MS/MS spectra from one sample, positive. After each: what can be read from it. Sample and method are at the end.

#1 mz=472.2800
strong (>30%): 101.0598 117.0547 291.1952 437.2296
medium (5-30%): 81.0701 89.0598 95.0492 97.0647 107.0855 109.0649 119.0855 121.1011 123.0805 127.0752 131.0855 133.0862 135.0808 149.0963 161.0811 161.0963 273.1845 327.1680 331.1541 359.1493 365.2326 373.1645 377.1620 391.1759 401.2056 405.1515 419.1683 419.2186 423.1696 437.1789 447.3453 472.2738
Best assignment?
Formula candidates: C22H44NNaO6P+ (80% of fragment height). By mass alone: 161.0811 C7H13O4+, 149.0963 C10H13O+, 135.0808 C9H11O+, 133.0862 C6H13O3+, 131.0855 C10H11+, 127.0752 C7H11O2+, 123.0805 C8H11O+, 121.1011 C9H13+, 119.0855 C9H11+, 117.0547 C5H9O3+, 109.0649 C7H9O+, 107.0855 C8H11+, 101.0598 C5H9O2+, 97.0647 C6H9O+, 95.0492 C6H7O+, 89.0598 C4H9O2+, 81.0701 C6H9+. Possible markers: 89.0598 (polyethylene glycol unit). Eluted at 368 s.

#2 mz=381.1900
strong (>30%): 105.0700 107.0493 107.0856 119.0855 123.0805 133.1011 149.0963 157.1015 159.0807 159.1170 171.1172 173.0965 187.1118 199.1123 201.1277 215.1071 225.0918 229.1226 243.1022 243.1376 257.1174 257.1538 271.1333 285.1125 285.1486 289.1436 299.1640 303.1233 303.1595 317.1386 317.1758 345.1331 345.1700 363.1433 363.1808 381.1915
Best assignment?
Ion formula probably C20H29O7+. Eluted at 369 s.
Peak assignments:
  105.0700 = C8H9+
  107.0493 = C7H7O+
  107.0856 = C8H11+
  119.0855 = C9H11+
  123.0805 = C8H11O+
  133.1011 = C10H13+
  149.0963 = C10H13O+
  157.1015 = C12H13+
  159.0807 = C11H11O+
  159.1170 = C12H15+
  171.1172 = C13H15+
  173.0965 = C12H13O+
  187.1118 = C13H15O+
  199.1123 = C14H15O+
  201.1277 = C14H17O+
  215.1071 = C14H15O2+
  229.1226 = C15H17O2+
  243.1376 = C16H19O2+
  257.1538 = C17H21O2+
  271.1333 = C17H19O3+
  285.1125 = C17H17O4+ (C3H12O3 lost)
  285.1486 = C18H21O3+ (C2H8O4 lost)
  289.1436 = C17H21O4+ (C3H8O3 lost)
  299.1640 = C19H23O3+ (CH6O4 lost)
  303.1233 = C17H19O5+ (C3H10O2 lost)
  303.1595 = C18H23O4+ (C2H6O3 lost)
  317.1386 = C18H21O5+ (C2H8O2 lost)
  317.1758 = C19H25O4+ (CH2O2 + H2O lost)
  345.1700 = C20H25O5+ (2 H2O lost)
  363.1808 = C20H27O6+ (H2O lost)
  381.1915 = C20H29O7+ precursor

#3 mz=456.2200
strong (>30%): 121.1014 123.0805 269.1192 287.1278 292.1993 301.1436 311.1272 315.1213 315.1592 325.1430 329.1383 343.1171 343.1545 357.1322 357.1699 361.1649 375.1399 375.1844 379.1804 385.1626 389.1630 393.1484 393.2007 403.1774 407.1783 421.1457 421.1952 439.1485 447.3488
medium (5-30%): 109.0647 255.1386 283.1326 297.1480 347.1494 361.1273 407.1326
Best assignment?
By mass alone: 123.0805 C8H11O+, 121.1014 C9H13+, 109.0647 C7H9O+. Eluted at 369 s.

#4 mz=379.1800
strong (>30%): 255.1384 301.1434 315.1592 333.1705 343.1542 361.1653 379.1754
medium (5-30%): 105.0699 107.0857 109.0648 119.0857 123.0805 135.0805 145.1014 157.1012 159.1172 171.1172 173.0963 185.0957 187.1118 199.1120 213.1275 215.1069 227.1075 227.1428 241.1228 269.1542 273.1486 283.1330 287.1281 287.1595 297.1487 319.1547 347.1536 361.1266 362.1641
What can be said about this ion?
Likely calcium adduct ion: CaC16H34NO4Cl+. Eluted at 370 s.

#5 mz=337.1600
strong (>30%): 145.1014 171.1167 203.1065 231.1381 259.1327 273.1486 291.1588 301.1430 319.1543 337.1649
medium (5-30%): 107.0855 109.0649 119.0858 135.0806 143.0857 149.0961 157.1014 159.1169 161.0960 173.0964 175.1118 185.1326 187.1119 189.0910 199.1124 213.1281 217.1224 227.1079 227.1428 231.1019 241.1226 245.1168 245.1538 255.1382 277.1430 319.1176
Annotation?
Likely calcium adduct ion: CaC13H31NO4S+. Eluted at 370 s.

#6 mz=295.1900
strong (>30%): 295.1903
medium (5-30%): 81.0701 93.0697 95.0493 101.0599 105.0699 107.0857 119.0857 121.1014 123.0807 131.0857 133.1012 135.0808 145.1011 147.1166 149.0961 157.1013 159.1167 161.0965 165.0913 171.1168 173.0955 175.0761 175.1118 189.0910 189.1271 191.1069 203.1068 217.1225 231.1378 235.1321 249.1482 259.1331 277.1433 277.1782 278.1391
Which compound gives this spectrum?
C17H27O4+; most likely C17H26O4 as [M+H]+. No structure assigned. Eluted at 370 s.
Peak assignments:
  81.0701 = C6H9+
  93.0697 = C7H9+
  95.0493 = C6H7O+
  101.0599 = C5H9O2+
  105.0699 = C8H9+
  107.0857 = C8H11+
  119.0857 = C9H11+
  121.1014 = C9H13+
  123.0807 = C8H11O+
  131.0857 = C10H11+
  133.1012 = C10H13+
  135.0808 = C9H11O+
  145.1011 = C11H13+
  147.1166 = C11H15+
  149.0961 = C10H13O+
  157.1013 = C12H13+
  159.1167 = C12H15+
  161.0965 = C11H13O+
  165.0913 = C10H13O2+
  175.1118 = C12H15O+
  189.1271 = C13H17O+
  191.1069 = C12H15O2+
  217.1225 = C14H17O2+ (C3H10O2 lost)
  231.1378 = C15H19O2+ (C2H8O2 lost)
  235.1321 = C14H19O3+ (C3H8O lost)
  249.1482 = C15H21O3+ (C2H6O lost)
  295.1903 = C17H27O4+ precursor

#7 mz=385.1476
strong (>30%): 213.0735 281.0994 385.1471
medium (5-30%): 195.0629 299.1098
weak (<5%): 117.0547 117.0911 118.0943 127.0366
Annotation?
Likely CC(O)CC(=O)OC(C)CC(=O)OC(C)CC(=O)OC(C)CC(=O)O (C16H26O9, [M+Na]+). Eluted at 371 s.
Peak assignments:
  117.0547 = C5H9O3+
  117.0911 = C6H13O2+
  127.0366 = C4H8NaO3+
  195.0629 = C8H12NaO4+
  213.0735 = C8H14NaO5+
  281.0994 = C12H18NaO6+
  299.1098 = C12H20NaO7+ (C4H6O2 lost)
  385.1471 = C16H26NaO9+ precursor
Chance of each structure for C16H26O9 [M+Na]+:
  CC(O)CC(=O)OC(C)CC(=O)OC(C)CC(=O)OC(C)CC(=O)O (0.78)
  other (0.22)

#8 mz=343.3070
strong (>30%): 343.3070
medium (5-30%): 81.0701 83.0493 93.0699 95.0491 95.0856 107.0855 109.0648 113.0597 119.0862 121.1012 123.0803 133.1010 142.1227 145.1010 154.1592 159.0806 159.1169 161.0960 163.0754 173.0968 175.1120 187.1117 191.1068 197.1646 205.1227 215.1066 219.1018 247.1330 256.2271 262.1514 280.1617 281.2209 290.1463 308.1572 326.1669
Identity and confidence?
By mass alone: 154.1592 C10H20N+, 142.1227 C8H16NO+, 133.1010 C10H13+, 123.0803 C8H11O+, 121.1012 C9H13+, 119.0862 C9H11+, 113.0597 C6H9O2+, 109.0648 C7H9O+, 107.0855 C8H11+, 95.0856 C7H11+, 95.0491 C6H7O+, 93.0699 C7H9+, 83.0493 C5H7O+, 81.0701 C6H9+. Eluted at 371 s.

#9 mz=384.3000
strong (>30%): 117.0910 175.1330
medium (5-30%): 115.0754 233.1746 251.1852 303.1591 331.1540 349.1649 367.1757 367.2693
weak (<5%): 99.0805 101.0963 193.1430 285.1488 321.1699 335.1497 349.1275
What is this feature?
By mass alone: 117.0910 C6H13O2+, 115.0754 C6H11O2+. Eluted at 372 s.

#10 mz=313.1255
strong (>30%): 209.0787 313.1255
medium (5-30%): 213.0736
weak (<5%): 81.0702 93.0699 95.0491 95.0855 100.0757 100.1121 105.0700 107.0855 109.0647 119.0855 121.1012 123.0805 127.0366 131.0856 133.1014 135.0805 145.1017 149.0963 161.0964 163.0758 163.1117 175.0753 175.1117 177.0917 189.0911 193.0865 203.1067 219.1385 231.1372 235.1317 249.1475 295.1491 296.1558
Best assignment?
C13H22NaO7+; most likely C13H22O7 as [M+Na]+. No structure assigned. Eluted at 372 s.
Peak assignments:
  81.0702 = C6H9+
  93.0699 = C7H9+
  95.0491 = C6H7O+
  95.0855 = C7H11+
  105.0700 = C8H9+
  107.0855 = C8H11+
  109.0647 = C7H9O+
  119.0855 = C9H11+
  121.1012 = C9H13+
  123.0805 = C8H11O+
  127.0366 = C4H8NaO3+
  131.0856 = C10H11+
  133.1014 = C10H13+
  135.0805 = C9H11O+
  145.1017 = C11H13+
  149.0963 = C10H13O+
  161.0964 = C11H13O+
  163.0758 = C10H11O2+
  163.1117 = C11H15O+
  175.0753 = C11H11O2+
  175.1117 = C12H15O+
  177.0917 = C11H13O2+
  189.0911 = C12H13O2+
  193.0865 = C11H13O3+
  209.0787 = C9H14NaO4+
  213.0736 = C8H14NaO5+
  313.1255 = C13H22NaO7+ precursor
Chance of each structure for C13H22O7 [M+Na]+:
  COC(=O)CC(C)OC(=O)CC(C)OC(=O)CC(C)O (0.11)
  other (0.89)

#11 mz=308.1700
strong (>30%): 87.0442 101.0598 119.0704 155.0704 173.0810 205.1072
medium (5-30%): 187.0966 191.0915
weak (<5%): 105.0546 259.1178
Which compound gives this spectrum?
[M+NH4]+ of C13H22O7; best candidate, uncertain: COC(=O)CC(C)OC(=O)CC(C)OC(=O)CC(C)O. Eluted at 373 s.
Peak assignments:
  87.0442 = C4H7O2+
  101.0598 = C5H9O2+
  105.0546 = C4H9O3+
  119.0704 = C5H11O3+
  155.0704 = C8H11O3+
  173.0810 = C8H13O4+
  187.0966 = C9H15O4+
  191.0915 = C8H15O5+
  205.1072 = C9H17O5+
  259.1178 = C12H19O6+ (CH7NO lost)
Chance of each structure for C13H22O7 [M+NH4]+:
  COC(=O)CC(C)OC(=O)CC(C)OC(=O)CC(C)O (0.51)
  other (0.49)

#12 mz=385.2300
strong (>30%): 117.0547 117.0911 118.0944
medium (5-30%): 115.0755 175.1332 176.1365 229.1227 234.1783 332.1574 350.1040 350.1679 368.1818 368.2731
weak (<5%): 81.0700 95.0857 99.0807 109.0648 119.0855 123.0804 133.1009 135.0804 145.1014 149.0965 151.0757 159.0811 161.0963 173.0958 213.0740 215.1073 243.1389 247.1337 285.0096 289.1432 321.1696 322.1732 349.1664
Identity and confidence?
By mass alone: 117.0911 C6H13O2+, 117.0547 C5H9O3+, 115.0755 C6H11O2+. Eluted at 374 s.

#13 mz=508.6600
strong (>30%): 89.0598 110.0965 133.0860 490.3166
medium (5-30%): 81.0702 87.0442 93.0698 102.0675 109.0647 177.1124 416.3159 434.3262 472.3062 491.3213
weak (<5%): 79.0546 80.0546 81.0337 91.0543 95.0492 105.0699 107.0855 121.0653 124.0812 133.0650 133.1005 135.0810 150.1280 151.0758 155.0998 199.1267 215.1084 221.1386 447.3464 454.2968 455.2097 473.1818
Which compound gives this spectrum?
By mass alone: 133.0860 C6H13O3+, 110.0965 C7H12N+, 109.0647 C7H9O+, 93.0698 C7H9+, 89.0598 C4H9O2+, 87.0442 C4H7O2+, 81.0702 C6H9+. Possible markers: 133.0860 (polyethylene glycol unit), 89.0598 (polyethylene glycol unit). Eluted at 375 s.

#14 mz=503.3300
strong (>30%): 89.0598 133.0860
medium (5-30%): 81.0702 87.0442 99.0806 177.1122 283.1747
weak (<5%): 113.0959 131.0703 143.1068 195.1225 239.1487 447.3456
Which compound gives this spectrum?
By mass alone: 133.0860 C6H13O3+, 99.0806 C6H11O+, 89.0598 C4H9O2+, 87.0442 C4H7O2+, 81.0702 C6H9+. Possible markers: 133.0860 (polyethylene glycol unit), 89.0598 (polyethylene glycol unit). Eluted at 377 s.

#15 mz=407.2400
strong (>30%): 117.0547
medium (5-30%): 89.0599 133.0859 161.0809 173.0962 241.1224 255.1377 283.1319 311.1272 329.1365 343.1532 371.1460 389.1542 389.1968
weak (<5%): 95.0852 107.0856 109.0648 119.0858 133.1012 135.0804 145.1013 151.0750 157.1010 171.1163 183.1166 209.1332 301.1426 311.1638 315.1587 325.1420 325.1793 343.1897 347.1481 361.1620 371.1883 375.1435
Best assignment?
Ion formula probably C21H36NaO6+. This spectrum alone may not be enough to confirm it. Eluted at 379 s.
Peak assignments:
  95.0852 = C7H11+
  107.0856 = C8H11+
  117.0547 = C5H9O3+
  119.0858 = C9H11+
  133.1012 = C10H13+
  135.0804 = C9H11O+
  145.1013 = C11H13+
  151.0750 = C9H11O2+
  157.1010 = C12H13+
  161.0809 = C7H13O4+
  171.1163 = C13H15+
  173.0962 = C12H13O+
  183.1166 = C14H15+
  209.1332 = C16H17+

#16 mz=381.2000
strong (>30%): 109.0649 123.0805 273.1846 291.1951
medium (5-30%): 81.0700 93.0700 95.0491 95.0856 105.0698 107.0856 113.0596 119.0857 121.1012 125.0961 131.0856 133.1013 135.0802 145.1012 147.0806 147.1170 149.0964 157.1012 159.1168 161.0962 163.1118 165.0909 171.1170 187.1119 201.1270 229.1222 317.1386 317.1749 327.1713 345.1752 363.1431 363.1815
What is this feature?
By mass alone: 171.1170 C13H15+, 163.1118 C11H15O+, 159.1168 C12H15+, 157.1012 C12H13+, 149.0964 C10H13O+, 147.1170 C11H15+, 145.1012 C11H13+, 135.0802 C9H11O+, 133.1013 C10H13+, 131.0856 C10H11+, 125.0961 C8H13O+, 123.0805 C8H11O+, 121.1012 C9H13+, 119.0857 C9H11+, 113.0596 C6H9O2+, 109.0649 C7H9O+, 107.0856 C8H11+, 105.0698 C8H9+, 95.0856 C7H11+, 95.0491 C6H7O+, 93.0700 C7H9+, 81.0700 C6H9+. Eluted at 380 s.

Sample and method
Source given for the study: environmental samples
Acquired on: Q Exactive
Study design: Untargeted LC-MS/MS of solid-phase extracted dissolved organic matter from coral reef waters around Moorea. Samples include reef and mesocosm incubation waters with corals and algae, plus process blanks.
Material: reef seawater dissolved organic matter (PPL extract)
Setting: coral reef, Moorea
Extract: solid-phase extraction (PPL)
Dataset: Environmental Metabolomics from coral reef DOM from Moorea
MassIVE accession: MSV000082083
